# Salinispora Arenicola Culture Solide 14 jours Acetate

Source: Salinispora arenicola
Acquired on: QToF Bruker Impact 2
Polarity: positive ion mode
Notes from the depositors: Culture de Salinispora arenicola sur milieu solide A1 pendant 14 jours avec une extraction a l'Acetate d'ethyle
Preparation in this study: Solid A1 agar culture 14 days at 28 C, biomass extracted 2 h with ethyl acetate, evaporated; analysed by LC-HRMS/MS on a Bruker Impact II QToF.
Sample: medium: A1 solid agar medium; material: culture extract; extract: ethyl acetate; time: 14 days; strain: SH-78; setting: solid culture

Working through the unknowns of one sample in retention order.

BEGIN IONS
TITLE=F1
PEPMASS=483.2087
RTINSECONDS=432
73.0521 79
88.0755 999 C4H10NO+
89.0790 37
130.0865 320 C6H12NO2+
131.0898 20
311.1174 265 C21H15N2O+ loss of C7H12N2O3
312.1206 57
354.1230 694 C22H16N3O2+ loss of C6H11NO2
355.1271 187
483.2039 81 precursor
END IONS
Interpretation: Likely 7-Hydroxystaurosporine, CNC1CC2OC(C)(C1OC)n1c3ccccc3c3c4c(c5c6ccccc6n2c5c31)C(=O)NC4O or a close isomer (C28H26N4O4, [M+H]+). Confidence 0.76.

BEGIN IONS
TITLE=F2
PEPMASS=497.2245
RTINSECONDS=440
87.0676 37
101.0839 92
102.0913 590 C5H12NO+
103.0960 33
144.1021 999 C7H14NO2+
145.1055 52
310.0965 27
312.1808 32
339.1030 26
340.1052 20
410.1480 37
497.2198 162 precursor
END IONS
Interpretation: Ion C29H29N4O4+, likely [M+H]+ of C29H28N4O4; structure open. Confidence 0.76.
Chance of each structure for C29H28N4O4 [M+H]+: 13% 4'-N-methyl-5'-hydroxystaurosporine, COC1C(N(C)C)C(O)C2OC1(C)n1c3ccccc3c3c4c(c5c6ccccc6n2c5c31)C(=O)NC4; 3% COC1C(N(C)C)CC2OC1(C)n1c3ccccc3c3c4c(c5c6ccccc6n2c5c31)C(=O)NC4O (in silico); 84% something else

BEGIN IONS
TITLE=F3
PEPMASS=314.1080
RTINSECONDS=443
185.0594 245 C12H9O2+ loss of C5H7NO3
186.0618 37
199.0750 24
226.0858 118 C14H12NO2+ loss of C3H4O3
227.0699 21
228.0652 55 C13H10NO3+ loss of C4H6O2
229.0727 50
230.0804 22
254.0806 999 C15H12NO3+ loss of C2H4O2
255.0839 159
256.0597 123 C14H10NO4+ loss of C3H6O
257.0676 98
268.0972 36
272.0914 53 C15H14NO4+ loss of C2H2O
296.0908 137 C17H14NO4+ loss of H2O
297.0940 25
END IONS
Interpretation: Ion C17H16NO5+, likely [M+H]+ of C17H15NO5; structure open. Confidence 0.71.

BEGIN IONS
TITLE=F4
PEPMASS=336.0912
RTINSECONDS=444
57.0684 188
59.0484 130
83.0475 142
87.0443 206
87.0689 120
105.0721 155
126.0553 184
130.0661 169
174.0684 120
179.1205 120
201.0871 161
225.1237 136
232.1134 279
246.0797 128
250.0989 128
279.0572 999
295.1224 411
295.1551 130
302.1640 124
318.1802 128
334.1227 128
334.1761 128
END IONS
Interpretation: Best ion formula, uncertain: C17H15NNaO5+. This ion alone may not settle the call.

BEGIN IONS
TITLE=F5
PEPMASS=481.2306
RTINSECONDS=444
87.0677 42
88.0756 585 C4H10NO+
101.0842 84
102.0915 625 C5H12NO+
103.0948 41
114.0921 28
130.0863 676 C6H12NO2+
144.1019 688 C7H14NO2+
145.1055 60
164.0967 27
311.1188 354 C21H15N2O+ loss of C8H14N2O2
312.1229 50
326.2204 53
327.1237 27
351.1651 33
354.1220 999 C22H16N3O2+ loss of C7H13NO
355.1251 76
362.1326 51
394.1521 51
395.1595 27
404.1369 54 C26H18N3O2+ loss of C3H11NO
481.2259 198 precursor
END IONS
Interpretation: Best ion formula, uncertain: C29H29N4O3+. The call may need more than this one scan. Confidence 0.53.
Chance of each structure for C29H28N4O3 [M+H]+: 23% N,N-Dimethylstaurosporine, COC1C(N(C)C)CC2OC1(C)n1c3ccccc3c3c4c(c5c6ccccc6n2c5c31)C(=O)NC4; 77% something else

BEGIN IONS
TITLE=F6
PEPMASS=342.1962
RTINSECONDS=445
57.0700 62 C4H9+
69.0693 39
85.0652 47 C5H9O+
96.0807 806 C6H10N+
97.0844 72
105.0698 41 C8H9+
114.0914 999 C6H12NO+
115.0946 67
194.1184 126 C11H16NO2+ loss of C6H12O4
212.1279 662 C11H18NO3+ loss of C6H10O3
213.1319 86
226.1075 176 C11H16NO4+ loss of C6H12O2
230.1384 258 C11H20NO4+ loss of C6H8O2
240.1228 345 C12H18NO4+ loss of C5H10O2
258.1332 489 C12H20NO5+ loss of C5H8O
259.1369 90
296.1848 389 C16H26NO4+ loss of CH2O2
297.1853 67
314.1971 308 C16H28NO5+ loss of CO
315.2004 58
324.1812 205 C17H26NO5+ loss of H2O
325.1830 42
END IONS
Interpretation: Best ion formula, uncertain: C17H28NO6+. Confidence 0.78.

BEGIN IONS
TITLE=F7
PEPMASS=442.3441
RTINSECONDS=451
45.0336 52 C2H5O+
57.0334 93 C3H5O+
59.0489 999 C3H7O+
60.0517 22
89.0595 41 C4H9O2+ (piece *COC(C)CO)
99.0799 46 C6H11O+
115.0746 32
117.0910 813 C6H13O2+
118.0945 65
133.0871 37
135.1010 27
175.1331 459 C9H19O3+
176.1364 63
233.1766 129 C15H23NO+•
234.1762 20
251.1853 56 C12H27O5+ loss of C9H21NO3
291.2139 34
309.2258 22
314.2007 22
425.3083 229 C21H45O8+ loss of NH3
426.3177 56
442.3399 23 precursor
END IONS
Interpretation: [M+NH4]+ of C21H44O8, probably PPG (7), CC(O)COC(C)COC(C)COC(C)COC(C)COC(C)COC(C)CO. Likely class: Organooxygen compounds. Confidence 0.84.
Chance of each structure for C21H44O8 [M+NH4]+: 84% PPG (7), CC(O)COC(C)COC(C)COC(C)COC(C)COC(C)COC(C)CO; 3% CC(O)COCC(C)OCC(C)OCC(C)OCC(C)OCC(C)OCC(C)O; 13% something else

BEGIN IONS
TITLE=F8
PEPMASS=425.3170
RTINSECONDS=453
57.0328 73 C3H5O+
59.0494 767 C3H7O+
73.0276 86 C3H5O2+
89.0587 115 C4H9O2+
95.0848 164 C7H11+
96.0802 91
109.1016 76 C8H13+
111.0787 96
115.0781 111
117.0912 999 C6H13O2+
118.0971 134
123.0802 74 C8H11O+
131.0868 71
133.0864 161 C6H13O3+
135.1169 90 C10H15+
157.1215 90 C9H17O2+
175.1321 315 C9H19O3+
230.0552 75
233.1776 118
311.0735 78
311.1715 79 C13H27O8+ loss of C8H18
354.1360 81
END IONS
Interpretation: Tentatively PPG (7), CC(O)COC(C)COC(C)COC(C)COC(C)COC(C)COC(C)CO or a related isomer (C21H44O8, [M+H]+). This ion alone may not settle the call. Confidence 0.51.

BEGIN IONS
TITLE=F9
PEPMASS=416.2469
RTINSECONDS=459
45.0337 45 C2H5O+
59.0492 68 C3H7O+
86.0968 53 C5H12N+
89.0598 145
96.0813 53 C6H10N+
103.0763 61 C5H11O2+
107.0856 47 C8H11+
110.0601 49 C6H8NO+
130.0861 54 C6H12NO2+
133.0855 74
137.0951 89 C9H13O+
147.1016 68 C7H15O3+
158.0920 51
172.1342 115 C9H18NO2+
190.0835 999
191.0884 92
217.0590 49
262.0734 49
311.1189 61
414.3034 123
414.3225 53
414.3389 49
END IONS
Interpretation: Best ion formula, uncertain: C24H34NO5+. The call may need more than this one scan. Confidence 0.65.

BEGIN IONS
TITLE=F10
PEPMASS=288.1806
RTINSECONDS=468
232.1116 999 C17H14N+ loss of C4H8
233.1152 161
END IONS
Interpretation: Best ion formula, uncertain: C21H22N+. Confidence 0.56.

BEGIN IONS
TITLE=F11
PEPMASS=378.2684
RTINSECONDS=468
93.0711 240
95.0852 999 C7H11+
99.0445 412 C5H7O2+
105.0703 396 C8H9+
107.0856 631 C8H11+
109.0647 279 C7H9O+
113.0960 336 C7H13O+
121.1014 282 C9H13+
123.0805 471 C8H11O+
135.1172 514 C10H15+
138.0922 246 C8H12NO+
141.0908 265 C8H13O2+
145.1023 277 C11H13+
151.0749 530 C9H11O2+
163.1124 834 C11H15O+
173.0965 329 C12H13O+
181.1236 347
191.1060 516 C12H15O2+ loss of C10H21NO2
208.1338 924 C12H18NO2+ loss of C10H18O2
232.1105 196 C14H16O3+•
249.0515 256
263.0689 315
END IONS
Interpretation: Best ion formula, uncertain: C22H36NO4+. Confidence 0.75.

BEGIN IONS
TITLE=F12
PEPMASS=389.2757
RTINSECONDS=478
79.0544 175 C6H7+
81.0700 173 C6H9+
83.0863 233 C6H11+
95.0853 325 C7H11+
105.0695 312 C8H9+
107.0858 206 C8H11+
119.0849 240 C9H11+
125.0970 277 C8H13O+
133.1006 162 C10H13+
145.1000 190 C11H13+
151.0750 202 C9H11O2+
197.1357 198
209.1311 164 C16H17+ loss of C8H20O4
223.1509 234
245.1519 378 C16H21O2+ loss of C8H16O2
249.0522 472
271.1669 183
317.2252 202 C24H29+ loss of H8O4
335.2357 426 C24H31O+ loss of 3 H2O
353.2471 999 C24H33O2+ loss of 2 H2O
354.2495 245
371.2571 413 C24H35O3+ loss of H2O
END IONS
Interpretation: Best ion formula, uncertain: C24H37O4+. Confidence 0.80.

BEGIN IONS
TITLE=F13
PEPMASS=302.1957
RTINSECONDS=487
232.1121 999 C17H14N+ loss of C5H10
233.1155 178
END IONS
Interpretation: Best ion formula, uncertain: C22H24N+. A better scan would help confirm this. Confidence 0.75.

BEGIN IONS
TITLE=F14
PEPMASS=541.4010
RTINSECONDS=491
45.0341 48 C2H5O+
59.0490 771 C3H7O+
87.0434 53 C4H7O2+
89.0594 100 C4H9O2+
99.0815 46 C6H11O+
101.0956 67 C6H13O+
115.0746 71 C6H11O2+
117.0910 999 C6H13O2+
118.0942 77
133.0859 125 C6H13O3+
175.1323 470 C9H19O3+
176.1360 107
177.1131 51 C8H17O4+
233.1733 252 C12H25O4+
234.1763 46
237.1229 45
291.2101 50 C22H27+
291.2211 56
326.1941 109
326.2094 67
340.2120 94
541.4031 45
END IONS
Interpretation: Tentatively PPG (9), CC(O)COC(C)COC(C)COC(C)COC(C)COC(C)COC(C)COC(C)COC(C)CO or a related isomer (C27H56O10, [M+H]+). Confidence 0.52.
Chance of each structure for C27H56O10 [M+H]+: 37% PPG (9), CC(O)COC(C)COC(C)COC(C)COC(C)COC(C)COC(C)COC(C)COC(C)CO; 63% something else

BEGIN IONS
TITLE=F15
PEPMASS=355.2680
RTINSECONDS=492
81.0705 256 C6H9+
91.0538 229 C7H7+
93.0690 275 C7H9+
95.0859 333 C7H11+
105.0696 449 C8H9+
107.0855 493 C8H11+
112.0755 253
119.0856 557 C9H11+
121.1002 197 C9H13+
130.0858 228
133.1002 379 C10H13+
145.1006 371 C11H13+
147.1166 396 C11H15+
154.0855 999
159.1172 337 C12H15+ loss of C12H20O2
168.1017 337
173.1302 207
185.1345 268
213.1631 357 C16H21+ loss of C8H14O2
227.1810 203 C17H23+ loss of C7H12O2
259.1721 196
261.1866 197 C17H25O2+ loss of C7H10
END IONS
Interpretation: Best ion formula, uncertain: C24H35O2+. Confidence 0.79.
